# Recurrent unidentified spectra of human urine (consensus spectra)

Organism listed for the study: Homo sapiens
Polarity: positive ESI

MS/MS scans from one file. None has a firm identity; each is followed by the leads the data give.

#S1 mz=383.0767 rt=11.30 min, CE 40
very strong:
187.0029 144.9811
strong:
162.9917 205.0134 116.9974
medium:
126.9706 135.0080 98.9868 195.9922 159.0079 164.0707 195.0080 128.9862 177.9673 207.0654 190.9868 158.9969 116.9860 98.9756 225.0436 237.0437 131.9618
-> Best ion formula, uncertain: C20H15O8+. This scan alone may not settle the call. Some main peaks are unassigned, so the spectrum may be mixed.

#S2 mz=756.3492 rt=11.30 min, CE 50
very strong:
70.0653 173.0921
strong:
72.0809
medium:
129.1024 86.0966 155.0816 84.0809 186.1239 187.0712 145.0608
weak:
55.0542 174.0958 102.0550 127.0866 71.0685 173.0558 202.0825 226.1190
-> Fragments with one fitting formula: 173.0921 C7H13N2O3+, 155.0816 C7H11N2O2+, 145.0608 C5H9N2O3+, 129.1024 C6H13N2O+, 86.0966 C5H12N+, 84.0809 C5H10N+, 72.0809 C4H10N+, 70.0653 C4H8N+. Commonly read as 86.0966 (leucine or isoleucine immonium), 70.0653 (proline immonium), though other structures fit.

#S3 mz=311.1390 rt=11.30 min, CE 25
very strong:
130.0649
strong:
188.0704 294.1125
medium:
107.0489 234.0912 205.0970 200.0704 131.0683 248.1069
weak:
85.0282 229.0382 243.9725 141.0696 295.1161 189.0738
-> Tentatively O=C(O)C(Cc1c[nH]c2ccccc12)NCc1ccc(O)cc1 or a related isomer (C18H18N2O3, [M+H]+). Confidence 0.52.
Fragment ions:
85.0282 = C4H5O2+
107.0489 = C7H7O+
130.0649 = C9H8N+
188.0704 = C11H10NO2+
200.0704 = C12H10NO2+
205.0970 = C11H13N2O2+
234.0912 = C16H12NO+ loss of C2H7NO2
248.1069 = C17H14NO+ loss of CH5NO2
294.1125 = C18H16NO3+ loss of NH3
Possible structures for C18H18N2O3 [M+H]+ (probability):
O=C(O)C(Cc1c[nH]c2ccccc12)NCc1ccc(O)cc1 31%
not listed 69%
